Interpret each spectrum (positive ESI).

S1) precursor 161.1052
ion 89.0372: 14;
ion 91.0523: 69 (C7H7+ loss of C3H6N2);
ion 103.0516: 51 (C8H7+ loss of C2H6N2);
ion 115.0519: 151 (C9H7+ loss of CH6N2);
ion 116.0555: 29;
ion 117.0652: 217;
ion 118.0657: 33;
ion 127.0508: 22;
ion 128.0498: 44;
ion 130.0622: 10;
ion 132.0763: 14;
ion 142.0609: 33;
ion 143.0708: 406;
ion 144.0429: 62;
ion 144.0784: 999 (C10H10N+ loss of NH3);
ion 145.0830: 74;
ion 155.0590: 108
Interpretation: Likely Tryptamine, NCCc1c[nH]c2ccccc12 (C10H12N2, [M+H]+). Class: Indoles and derivatives. This scan alone may not settle the call. Eluted at 69 s.
Candidates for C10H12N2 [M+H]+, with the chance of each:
  Tryptamine, NCCc1c[nH]c2ccccc12 0.78
  none of these 0.22

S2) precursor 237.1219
ion 84.0788: 319 (C5H10N+);
ion 92.0479: 94 (C6H6N+);
ion 103.0519: 226 (C8H7+);
ion 108.0447: 83 (C6H6NO+);
ion 120.0790: 999;
ion 121.0786: 105;
ion 122.0584: 100 (C7H8NO+);
ion 129.0999: 150 (C6H13N2O+);
ion 130.0618: 87 (C9H8N+);
ion 136.0732: 131 (C8H10NO+);
ion 137.1049: 96 (C8H13N2+);
ion 148.0745: 89 (C9H10NO+ loss of C3H7NO2);
ion 148.1103: 116 (C10H14N+ loss of C2H3NO3);
ion 162.0623: 183;
ion 164.0693: 241 (C9H10NO2+ loss of C3H7NO);
ion 192.0637: 112 (C10H10NO3+ loss of C2H7N);
ion 192.0991: 286 (C11H14NO2+ loss of CH3NO);
ion 193.1305: 211 (C11H17N2O+ loss of CO2)
Interpretation: Likely formula C12H16N2O3 ([M+H]+, ion C12H17N2O3+). Eluted at 41 s.

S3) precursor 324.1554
ion 70.0649: 121 (C4H8N+);
ion 84.0781: 339 (C5H10N+);
ion 110.0682: 310 (C5H8N3+);
ion 116.0668: 117;
ion 120.0784: 999;
ion 125.0679: 241 (C6H9N2O+);
ion 129.0992: 506 (C6H13N2O+);
ion 130.0835: 201 (C6H12NO2+);
ion 131.0794: 189 (C5H11N2O2+);
ion 136.0752: 347 (C8H10NO+);
ion 160.0615: 126;
ion 165.0999: 176 (C9H13N2O+);
ion 166.0839: 342 (C9H12NO2+);
ion 175.1206: 117 (C11H15N2+);
ion 202.1079: 114;
ion 213.1209: 116 (C10H17N2O3+);
ion 220.1199: 210;
ion 225.1215: 496 (C11H17N2O3+ loss of C4H5NO2)
Interpretation: [M+H]+ of C15H21N3O5; a weak lead is Ser-Ala-Phe, CC(NC(=O)C(N)CO)C(=O)NC(Cc1ccccc1)C(=O)O or something close to it. This scan alone may not settle the call. Eluted at 71 s.
Candidates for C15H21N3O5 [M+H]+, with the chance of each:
  Ser-Ala-Phe, CC(NC(=O)C(N)CO)C(=O)NC(Cc1ccccc1)C(=O)O 0.10
  Ala-Ser-Phe, CC(N)C(=O)NC(CO)C(=O)NC(Cc1ccccc1)C(=O)O 0.05
  none of these 0.85

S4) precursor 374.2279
ion 84.0417: 143 (C4H6NO+);
ion 84.0797: 221 (C5H10N+);
ion 86.0946: 999 (C5H12N+);
ion 102.0525: 139 (C4H8NO2+);
ion 110.0687: 130 (C5H8N3+);
ion 120.0786: 152;
ion 129.1003: 148 (C6H13N2O+);
ion 130.0474: 174 (C5H8NO3+);
ion 136.0732: 96 (C8H10NO+);
ion 147.0749: 78 (C5H11N2O3+);
ion 148.0594: 158 (C5H10NO4+);
ion 159.0897: 77 (C10H11N2+);
ion 181.0590: 81 (C8H9N2O3+);
ion 187.1041: 97 (C8H15N2O3+);
ion 199.1789: 317 (C11H23N2O+);
ion 200.1826: 77;
ion 261.1464: 104 (C16H21O3+);
ion 372.1960: 157
Interpretation: Likely formula C17H31N3O6 ([M+H]+, ion C17H32N3O6+). This scan alone may not settle the call. Eluted at 74 s.
Candidates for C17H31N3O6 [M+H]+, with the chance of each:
  Leu-Leu-Glu, CC(C)CC(N)C(=O)NC(CC(C)C)C(=O)NC(CCC(=O)O)C(=O)O 0.19
  Ile-Ile-Glu, CCC(C)C(N)C(=O)NC(C(=O)NC(CCC(=O)O)C(=O)O)C(C)CC 0.09
  Leu-Glu-Ile, CCC(C)C(NC(=O)C(CCC(=O)O)NC(=O)C(N)CC(C)C)C(=O)O 0.06
  Leu-Ile-Glu, CCC(C)C(NC(=O)C(N)CC(C)C)C(=O)NC(CCC(=O)O)C(=O)O 0.06
  Ile-Leu-Glu, CCC(C)C(N)C(=O)NC(CC(C)C)C(=O)NC(CCC(=O)O)C(=O)O 0.05
  none of these 0.55

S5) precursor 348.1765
ion 72.0800: 311 (C4H10N+);
ion 84.0427: 389 (C4H6NO+);
ion 86.0944: 345 (C5H12N+);
ion 102.0532: 447 (C4H8NO2+);
ion 120.0784: 548;
ion 126.0533: 736 (C6H8NO2+);
ion 132.1001: 543 (C6H14NO2+);
ion 136.0726: 459 (C8H10NO+);
ion 144.0637: 445 (C6H10NO3+);
ion 154.0480: 365 (C7H8NO3+);
ion 156.1009: 307 (C8H14NO2+);
ion 171.0740: 386 (C7H11N2O3+);
ion 183.1117: 585 (C9H15N2O2+);
ion 188.0686: 518 (C11H10NO2+);
ion 189.0850: 999 (C7H13N2O4+);
ion 197.1271: 203 (C10H17N2O2+);
ion 201.1210: 548 (C9H17N2O3+);
ion 243.1337: 220 (C11H19N2O4+)
Interpretation: Likely formula C14H25N3O7 ([M+H]+, ion C14H26N3O7+). Eluted at 51 s.
Candidates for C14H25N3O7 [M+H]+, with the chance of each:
  Ser-Glu-Ile, CCC(C)C(NC(=O)C(CCC(=O)O)NC(=O)C(N)CO)C(=O)O 0.15
  Ser-Glu-Leu, CC(C)CC(NC(=O)C(CCC(=O)O)NC(=O)C(N)CO)C(=O)O 0.07
  none of these 0.78

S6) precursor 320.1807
ion 84.0425: 231 (C4H6NO+);
ion 84.0786: 195 (C5H10N+);
ion 86.0946: 999 (C5H12N+);
ion 102.0527: 336 (C4H8NO2+);
ion 110.0690: 185 (C5H8N3+);
ion 116.0688: 833 (C5H10NO2+);
ion 120.0784: 181;
ion 132.0999: 314 (C6H14NO2+);
ion 141.0635: 340 (C6H9N2O2+);
ion 141.0997: 184 (C7H13N2O+);
ion 143.0800: 239 (C6H11N2O2+);
ion 143.1152: 232 (C7H15N2O+);
ion 156.0993: 218 (C8H14NO2+);
ion 159.0881: 414 (C10H11N2+);
ion 161.0897: 444 (C6H13N2O3+);
ion 170.0577: 178 (C11H8NO+);
ion 173.1264: 282 (C8H17N2O2+);
ion 201.1212: 321 (C9H17N2O3+)
Interpretation: Likely formula C13H25N3O6 ([M+H]+, ion C13H26N3O6+). Eluted at 42 s.
Candidates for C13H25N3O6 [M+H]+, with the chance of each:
  Ser-Thr-Ile, CCC(C)C(NC(=O)C(NC(=O)C(N)CO)C(C)O)C(=O)O 0.14
  Ser-Thr-Leu, CC(C)CC(NC(=O)C(NC(=O)C(N)CO)C(C)O)C(=O)O 0.10
  none of these 0.76

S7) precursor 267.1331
ion 74.0588: 72 (C3H8NO+);
ion 84.0430: 88 (C4H6NO+);
ion 84.0794: 189 (C5H10N+);
ion 86.0959: 71 (C5H12N+);
ion 103.0526: 103 (C8H7+);
ion 110.0691: 115;
ion 120.0781: 999;
ion 121.0815: 113;
ion 122.0693: 605;
ion 129.1004: 94 (C6H13N2O+);
ion 136.0752: 229 (C8H10NO+);
ion 144.0452: 201;
ion 152.0799: 124;
ion 163.0357: 160 (C9H7O3+);
ion 165.1016: 198 (C9H13N2O+);
ion 166.0835: 115 (C9H12NO2+);
ion 207.0648: 120 (C11H11O4+ loss of C2H8N2);
ion 265.1562: 188
Interpretation: [M+H]+ of C13H18N2O4; a weak lead is H-Thr-Phe-OH, CC(O)C(N)C(=O)NC(Cc1ccccc1)C(=O)O or something close to it. Class: Carboxylic acids and derivatives. Eluted at 50 s.
Candidates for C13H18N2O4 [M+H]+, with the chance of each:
  H-Thr-Phe-OH, CC(O)C(N)C(=O)NC(Cc1ccccc1)C(=O)O 0.24
  none of these 0.76

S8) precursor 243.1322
ion 70.0641: 212 (C4H8N+);
ion 83.0585: 229 (C4H7N2+);
ion 84.0425: 844 (C4H6NO+);
ion 84.0789: 479 (C5H10N+);
ion 85.0381: 241 (C3H5N2O+);
ion 86.0947: 775 (C5H12N+);
ion 98.0216: 276 (C4H4NO2+);
ion 100.0740: 199 (C5H10NO+);
ion 110.0221: 999 (C5H4NO2+);
ion 110.0685: 293;
ion 113.1053: 591 (C6H13N2+);
ion 120.0784: 230;
ion 124.0375: 263 (C6H6NO2+);
ion 127.0475: 559 (C5H7N2O2+);
ion 141.1006: 972 (C7H13N2O+);
ion 164.0803: 261;
ion 166.0842: 660 (C9H12NO2+ loss of C2H7NO2);
ion 210.0846: 204
Interpretation: The ion is C11H19N2O4+. This scan alone may not settle the call. Eluted at 31 s.

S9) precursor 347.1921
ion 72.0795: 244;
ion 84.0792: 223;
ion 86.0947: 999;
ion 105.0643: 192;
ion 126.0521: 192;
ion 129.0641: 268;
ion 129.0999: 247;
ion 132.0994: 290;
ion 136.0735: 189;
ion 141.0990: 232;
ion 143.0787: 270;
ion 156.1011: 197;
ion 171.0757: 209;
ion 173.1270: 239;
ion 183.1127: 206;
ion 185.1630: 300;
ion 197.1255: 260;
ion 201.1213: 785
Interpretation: Fragments with one fitting formula: 86.0947 C5H12N+, 84.0792 C5H10N+, 72.0795 C4H10N+. Often a marker: 86.0947 (leucine or isoleucine immonium), 84.0792 (lysine or pipecolate immonium); isomers are possible. Eluted at 38 s.

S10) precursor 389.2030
ion 84.0429: 999 (C4H6NO+);
ion 84.0794: 259 (C5H10N+);
ion 86.0957: 729 (C5H12N+);
ion 101.0683: 280 (C4H9N2O+);
ion 102.0533: 762 (C4H8NO2+);
ion 110.0681: 283 (C5H8N3+);
ion 120.0797: 260;
ion 129.0635: 666 (C5H9N2O2+);
ion 129.0995: 413 (C6H13N2O+);
ion 132.0988: 871;
ion 159.0886: 243 (C10H11N2+);
ion 167.0804: 768 (C8H11N2O2+);
ion 195.0736: 476 (C9H11N2O3+);
ion 197.1268: 668 (C10H17N2O2+);
ion 212.1013: 676 (C9H14N3O3+);
ion 213.0853: 450 (C9H13N2O4+);
ion 231.0977: 321;
ion 243.1322: 523 (C11H19N2O4+)
Interpretation: [M+H]+ of C16H28N4O7; a weak lead is Glu-Gln-Leu, CC(C)CC(NC(=O)C(CCC(N)=O)NC(=O)C(N)CCC(=O)O)C(=O)O or something close to it. Eluted at 57 s.
Candidates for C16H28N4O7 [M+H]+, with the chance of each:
  Glu-Gln-Leu, CC(C)CC(NC(=O)C(CCC(N)=O)NC(=O)C(N)CCC(=O)O)C(=O)O 0.18
  Gln-Glu-Ile, CCC(C)C(NC(=O)C(CCC(=O)O)NC(=O)C(N)CCC(N)=O)C(=O)O 0.06
  Gln-Glu-Leu, CC(C)CC(NC(=O)C(CCC(=O)O)NC(=O)C(N)CCC(N)=O)C(=O)O 0.05
  Glu-Gln-Ile, CCC(C)C(NC(=O)C(CCC(N)=O)NC(=O)C(N)CCC(=O)O)C(=O)O 0.04
  none of these 0.67

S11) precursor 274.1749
ion 70.0646: 164 (C4H8N+);
ion 72.0795: 363 (C4H10N+);
ion 84.0413: 118;
ion 84.0787: 160 (C5H10N+);
ion 86.0954: 210 (C5H12N+);
ion 110.0690: 241 (C5H8N3+);
ion 115.0830: 139;
ion 116.0690: 173 (C5H10NO2+);
ion 120.0798: 119;
ion 128.1034: 75;
ion 129.1001: 999 (C6H13N2O+);
ion 132.1002: 165 (C6H14NO2+);
ion 136.0773: 66;
ion 144.0641: 93 (C6H10NO3+);
ion 148.0731: 120 (C9H10NO+);
ion 168.0819: 82;
ion 184.0749: 82;
ion 192.0628: 92
Interpretation: Tentative composition C12H24N3O4+. This scan alone may not settle the call. Eluted at 51 s.

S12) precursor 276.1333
ion 84.0781: 245 (C5H10N+);
ion 86.0936: 309 (C5H12N+);
ion 110.0687: 322 (C5H8N3+);
ion 114.0638: 165 (C4H8N3O+);
ion 117.0544: 216 (C5H9O3+);
ion 120.0784: 271;
ion 129.0995: 366 (C6H13N2O+);
ion 130.0630: 383 (C9H8N+);
ion 132.0424: 618 (C8H6NO+);
ion 132.0783: 491 (C9H10N+);
ion 136.0716: 371 (C3H10N3O3+);
ion 144.0787: 641 (C10H10N+);
ion 146.0578: 379 (C9H8NO+);
ion 159.0896: 999 (C10H11N2+);
ion 170.0575: 181 (C11H8NO+);
ion 190.0845: 454 (C11H12NO2+ loss of C3H6N2O);
ion 218.0795: 284 (C12H12NO3+ loss of C2H6N2);
ion 218.1001: 226
Interpretation: Likely formula C14H17N3O3 ([M+H]+, ion C14H18N3O3+). Eluted at 66 s.
Candidates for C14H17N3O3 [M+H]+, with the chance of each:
  tryptophylalanine, CC(NC(=O)C(N)Cc1c[nH]c2ccccc12)C(=O)O 0.39
  Alanyl-tryptophan, CC(N)C(=O)NC(Cc1c[nH]c2ccccc12)C(=O)O 0.15
  NC(Cc1c[nH]c2ccccc12)C(=O)NCCC(=O)O 0.03
  none of these 0.43

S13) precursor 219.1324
ion 70.0637: 25;
ion 72.0796: 173 (C4H10N+);
ion 74.0589: 61 (C3H8NO+);
ion 84.0435: 37;
ion 84.0802: 73 (C5H10N+);
ion 107.0718: 21;
ion 110.0688: 34;
ion 116.0681: 20;
ion 118.0829: 25;
ion 119.0332: 114 (C4H7O4+);
ion 121.0487: 36;
ion 136.0606: 104 (C4H10NO4+ loss of C5H9N);
ion 148.0598: 999 (C5H10NO4+ loss of C4H9N);
ion 149.0625: 80;
ion 160.0599: 148 (C6H10NO4+ loss of C3H9N);
ion 162.0753: 32;
ion 186.0778: 21;
ion 202.1043: 72 (C9H16NO4+ loss of NH3)
Interpretation: The ion is C9H19N2O4+. Class: Carboxylic acids and derivatives. This scan alone may not settle the call. Eluted at 22 s.

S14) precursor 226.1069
ion 70.0631: 252 (C4H8N+);
ion 84.0779: 81;
ion 86.0942: 631 (C5H12N+);
ion 110.0688: 107;
ion 116.0686: 999 (C5H10NO2+);
ion 120.0786: 165;
ion 121.0814: 135;
ion 123.0424: 91 (C7H7O2+);
ion 126.0520: 564 (C6H8NO2+);
ion 127.0380: 89 (C6H7O3+ loss of C5H9NO);
ion 134.0910: 191;
ion 136.0719: 170;
ion 161.1041: 133;
ion 166.0837: 108 (C9H12NO2+ loss of C2H4O2);
ion 179.0007: 103;
ion 207.1116: 95;
ion 210.0731: 152 (C10H12NO4+ loss of CH4);
ion 226.1043: 180 (C11H16NO4+ (precursor))
Interpretation: Tentative composition C11H16NO4+. Eluted at 67 s.

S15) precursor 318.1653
ion 72.0790: 133 (C4H10N+);
ion 84.0793: 224 (C5H10N+);
ion 86.0949: 999 (C5H12N+);
ion 102.0531: 202 (C4H8NO2+);
ion 116.0687: 268 (C5H10NO2+);
ion 120.0775: 209;
ion 128.1055: 133 (C7H14NO+);
ion 129.0997: 296 (C6H13N2O+);
ion 132.1000: 174 (C6H14NO2+);
ion 141.0640: 156 (C6H9N2O2+);
ion 141.1000: 326 (C7H13N2O+);
ion 143.1152: 333 (C7H15N2O+);
ion 155.1158: 219 (C8H15N2O+);
ion 156.1001: 231 (C8H14NO2+);
ion 166.0854: 133 (C9H12NO2+);
ion 173.1271: 610 (C8H17N2O2+);
ion 183.1096: 214 (C9H15N2O2+);
ion 201.1215: 528 (C9H17N2O3+)
Interpretation: Likely formula C13H23N3O6 ([M+H]+, ion C13H24N3O6+). Eluted at 37 s.
Candidates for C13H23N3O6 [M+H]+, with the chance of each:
  Leu-Asp-Ala, CC(C)CC(N)C(=O)NC(CC(=O)O)C(=O)NC(C)C(=O)O 0.08
  Gly-Glu-Ile, CCC(C)C(NC(=O)C(CCC(=O)O)NC(=O)CN)C(=O)O 0.05
  none of these 0.87

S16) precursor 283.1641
ion 70.0647: 194 (C4H8N+);
ion 83.0595: 247 (C4H7N2+);
ion 84.0793: 364 (C5H10N+);
ion 86.0969: 98 (C5H12N+);
ion 91.0526: 129 (C7H7+);
ion 103.0523: 114 (C8H7+);
ion 110.0688: 206;
ion 120.0790: 334;
ion 129.0984: 120;
ion 136.0732: 687 (C8H10NO+);
ion 137.0670: 144;
ion 151.0829: 123;
ion 159.0894: 100;
ion 166.0819: 98;
ion 167.0814: 194 (C8H11N2O2+);
ion 183.1104: 495 (C9H15N2O2+);
ion 189.0985: 116 (C11H13N2O+ loss of C3H10O3);
ion 283.1635: 999 (C14H23N2O4+ (precursor))
Interpretation: Tentative composition C14H23N2O4+. This scan alone may not settle the call. Eluted at 59 s.

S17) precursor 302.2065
ion 70.0639: 128 (C4H8N+);
ion 72.0794: 477 (C4H10N+);
ion 84.0791: 262 (C5H10N+);
ion 86.0949: 999 (C5H12N+);
ion 98.0583: 83 (C5H8NO+);
ion 100.0722: 84;
ion 114.0894: 141 (C6H12NO+);
ion 116.0689: 293 (C5H10NO2+);
ion 120.0780: 137;
ion 129.1003: 231 (C6H13N2O+);
ion 132.0990: 141 (C6H14NO2+);
ion 142.0837: 487 (C7H12NO2+);
ion 146.0596: 107 (C9H8NO+);
ion 159.1105: 860 (C7H15N2O2+);
ion 185.1617: 201 (C10H21N2O+);
ion 187.1057: 187 (C8H15N2O3+);
ion 188.0685: 108;
ion 203.1361: 178 (C9H19N2O3+ loss of C5H9NO)
Interpretation: Tentative composition C14H28N3O4+. This scan alone may not settle the call. Eluted at 53 s.

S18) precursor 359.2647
ion 72.0797: 159 (C4H10N+);
ion 84.0790: 840 (C5H10N+);
ion 86.0944: 519 (C5H12N+);
ion 110.0692: 92 (C5H8N3+);
ion 120.0798: 85;
ion 129.1002: 999 (C6H13N2O+);
ion 132.0996: 130 (C6H14NO2+);
ion 148.0586: 160 (C5H10NO4+);
ion 185.0535: 89 (C7H9N2O4+);
ion 185.1629: 196 (C10H21N2O+);
ion 197.1637: 227 (C11H21N2O+);
ion 214.1887: 88 (C11H24N3O+);
ion 215.1368: 143 (C10H19N2O3+);
ion 224.1740: 88 (C12H22N3O+);
ion 267.1801: 122;
ion 313.1865: 366;
ion 357.2014: 112;
ion 359.2625: 103 (C17H35N4O4+ (precursor))
Interpretation: Tentative composition C17H35N4O4+. Eluted at 44 s.
Candidates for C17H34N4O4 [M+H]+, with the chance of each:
  Lys-Leu-Val, CC(C)CC(NC(=O)C(N)CCCCN)C(=O)NC(C(=O)O)C(C)C 0.15
  Lys-Ile-Val, CCC(C)C(NC(=O)C(N)CCCCN)C(=O)NC(C(=O)O)C(C)C 0.11
  Lys-Val-Ile, CCC(C)C(NC(=O)C(NC(=O)C(N)CCCCN)C(C)C)C(=O)O 0.04
  none of these 0.70

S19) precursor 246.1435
ion 84.0426: 549 (C4H6NO+);
ion 84.0800: 152 (C5H10N+);
ion 85.0380: 275 (C3H5N2O+);
ion 86.0947: 504 (C5H12N+);
ion 87.0540: 146 (C3H7N2O+);
ion 96.0798: 156 (C6H10N+);
ion 98.0218: 305 (C4H4NO2+);
ion 100.0742: 292 (C5H10NO+);
ion 110.0214: 627 (C5H4NO2+);
ion 113.1051: 440 (C6H13N2+);
ion 124.0361: 247 (C6H6NO2+);
ion 138.0891: 150 (C8H12NO+);
ion 141.1005: 999 (C7H13N2O+);
ion 155.1160: 134 (C8H15N2O+ loss of C2H5NO3);
ion 166.0847: 551 (C9H12NO2+ loss of CH8N2O2);
ion 183.1108: 330 (C9H15N2O2+ loss of CH5NO2);
ion 187.1061: 128 (C8H15N2O3+ loss of C2H5NO);
ion 212.0902: 159
Interpretation: [M+H]+ of C10H19N3O4; a weak lead is Asn-Leu, CC(C)CC(NC(=O)C(N)CC(N)=O)C(=O)O or something close to it. Class: Carboxylic acids and derivatives. Eluted at 28 s.
Candidates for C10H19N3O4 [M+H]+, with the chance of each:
  Asn-Leu, CC(C)CC(NC(=O)C(N)CC(N)=O)C(=O)O 0.56
  none of these 0.44

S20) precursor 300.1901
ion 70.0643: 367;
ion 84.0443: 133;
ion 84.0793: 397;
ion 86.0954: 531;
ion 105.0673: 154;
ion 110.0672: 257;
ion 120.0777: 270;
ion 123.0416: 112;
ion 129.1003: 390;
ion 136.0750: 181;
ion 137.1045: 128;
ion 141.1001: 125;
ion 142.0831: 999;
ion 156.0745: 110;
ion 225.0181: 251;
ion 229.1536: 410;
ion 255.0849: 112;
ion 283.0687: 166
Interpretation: Fragments with one fitting formula: 86.0954 C5H12N+, 84.0793 C5H10N+, 84.0443 C4H6NO+, 70.0643 C4H8N+. Often a marker: 86.0954 (leucine or isoleucine immonium), 84.0793 (lysine or pipecolate immonium), 70.0643 (proline immonium); isomers are possible. Candidate ion formulas, none certain: C14H26N3O4+, score 0.27. Eluted at 67 s.

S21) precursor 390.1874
ion 84.0427: 854 (C4H6NO+);
ion 84.0791: 189 (C5H10N+);
ion 86.0948: 648 (C5H12N+);
ion 102.0526: 999 (C4H8NO2+);
ion 129.0638: 449 (C5H9N2O2+);
ion 129.1001: 278 (C6H13N2O+);
ion 132.1000: 690 (C6H14NO2+);
ion 141.0634: 161 (C6H9N2O2+);
ion 143.1145: 213 (C7H15N2O+);
ion 159.0758: 184 (C6H11N2O3+);
ion 167.0798: 648 (C8H11N2O2+);
ion 187.0728: 150 (C12H11O2+);
ion 195.0740: 450 (C9H11N2O3+);
ion 197.1267: 471 (C10H17N2O2+);
ion 213.0861: 350;
ion 231.0962: 552;
ion 241.0831: 151 (C15H13O3+);
ion 243.1326: 578 (C11H19N2O4+)
Interpretation: [M+H]+ of C16H27N3O8; a weak lead is Glu-Glu-Ile, CCC(C)C(NC(=O)C(CCC(=O)O)NC(=O)C(N)CCC(=O)O)C(=O)O or something close to it. Eluted at 61 s.
Candidates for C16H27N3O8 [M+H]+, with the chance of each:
  Glu-Glu-Leu, CC(C)CC(NC(=O)C(CCC(=O)O)NC(=O)C(N)CCC(=O)O)C(=O)O 0.30
  Glu-Glu-Ile, CCC(C)C(NC(=O)C(CCC(=O)O)NC(=O)C(N)CCC(=O)O)C(=O)O 0.08
  none of these 0.62

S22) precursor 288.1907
ion 72.0801: 407 (C4H10N+);
ion 74.0590: 119 (C3H8NO+);
ion 84.0787: 425 (C5H10N+);
ion 86.0954: 267 (C5H12N+);
ion 98.0939: 207 (C6H12N+);
ion 110.0697: 265 (C5H8N3+);
ion 116.0686: 173 (C5H10NO2+);
ion 120.0777: 156;
ion 126.0915: 120 (C7H12NO+);
ion 129.0988: 315;
ion 130.0840: 318 (C6H12NO2+);
ion 132.1004: 216 (C6H14NO2+);
ion 140.1064: 201 (C8H14NO+);
ion 143.1156: 999 (C7H15N2O+);
ion 144.0999: 206 (C7H14NO2+);
ion 147.1108: 111 (C6H15N2O2+);
ion 173.1270: 128 (C8H17N2O2+);
ion 178.0951: 152
Interpretation: Likely formula C13H25N3O4 ([M+H]+, ion C13H26N3O4+). This scan alone may not settle the call. Eluted at 53 s.
Candidates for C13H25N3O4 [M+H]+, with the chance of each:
  Gly-Ile-Val, CCC(C)C(NC(=O)CN)C(=O)NC(C(=O)O)C(C)C 0.07
  Gly-Val-Ile, CCC(C)C(NC(=O)C(NC(=O)CN)C(C)C)C(=O)O 0.05
  Gly-Leu-Val, CC(C)CC(NC(=O)CN)C(=O)NC(C(=O)O)C(C)C 0.03
  none of these 0.85

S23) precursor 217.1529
ion 70.0636: 194 (C4H8N+);
ion 72.0794: 999 (C4H10N+);
ion 74.0577: 86 (C3H8NO+);
ion 84.0428: 76 (C4H6NO+);
ion 84.0795: 355 (C5H10N+);
ion 86.0945: 44 (C5H12N+);
ion 116.0681: 138 (C5H10NO2+);
ion 118.0839: 48 (C5H12NO2+ loss of C5H9NO);
ion 119.0326: 143;
ion 120.0777: 61;
ion 130.0845: 80 (C6H12NO2+ loss of C4H9NO);
ion 136.0596: 107;
ion 148.0596: 961;
ion 158.0778: 54 (C7H12NO3+ loss of C3H9N);
ion 160.0600: 193;
ion 162.0769: 63;
ion 185.0777: 41;
ion 202.1067: 60
Interpretation: Likely formula C10H20N2O3 ([M+H]+, ion C10H21N2O3+). Class: Carboxylic acids and derivatives. Eluted at 23 s.

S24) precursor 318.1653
ion 84.0423: 283 (C4H6NO+);
ion 84.0792: 283 (C5H10N+);
ion 86.0950: 999 (C5H12N+);
ion 102.0534: 268 (C4H8NO2+);
ion 110.0700: 226 (C5H8N3+);
ion 116.0685: 412 (C5H10NO2+);
ion 120.0783: 420;
ion 124.0383: 215 (C6H6NO2+);
ion 129.0999: 237 (C6H13N2O+);
ion 132.1000: 190 (C6H14NO2+);
ion 141.0996: 203 (C7H13N2O+);
ion 143.1158: 279 (C7H15N2O+);
ion 155.1155: 207 (C8H15N2O+);
ion 156.1004: 327 (C8H14NO2+);
ion 159.0879: 209;
ion 166.0859: 322 (C9H12NO2+);
ion 173.1258: 517 (C8H17N2O2+);
ion 201.1220: 570 (C9H17N2O3+)
Interpretation: Tentative composition C13H24N3O6+. This scan alone may not settle the call. Eluted at 38 s.

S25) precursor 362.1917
ion 84.0428: 226 (C4H6NO+);
ion 84.0787: 175 (C5H10N+);
ion 86.0948: 999 (C5H12N+);
ion 102.0527: 137 (C4H8NO2+);
ion 110.0693: 159 (C5H8N3+);
ion 120.0779: 255;
ion 129.0994: 173 (C6H13N2O+);
ion 132.1005: 251 (C6H14NO2+);
ion 140.0685: 610 (C7H10NO2+);
ion 158.0797: 143 (C7H12NO3+);
ion 185.0901: 185 (C8H13N2O3+);
ion 187.1054: 208 (C8H15N2O3+);
ion 197.1258: 163 (C10H17N2O2+);
ion 203.1010: 544 (C8H15N2O4+);
ion 231.0994: 124 (C14H15O3+);
ion 243.1304: 188 (C11H19N2O4+);
ion 314.1869: 127;
ion 360.1927: 271
Interpretation: Likely formula C15H27N3O7 ([M+H]+, ion C15H28N3O7+). Eluted at 63 s.

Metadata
Source: Homo sapiens
Mass spectrometer: maXis
Study design: NIST research grade test materials of homogenized human fecal material from vegan and omnivore donors, in lyophilized and aqueous forms, were analysed by LC-MS in positive mode. Each sample was run in triplicate injections alongside blanks and pooled QC mixes.
Material: homogenized human fecal material
Method: positive polarity, maXis Q-TOF
Title: NIST Human Fecal Material Standards Positive Polarity Q-TOF
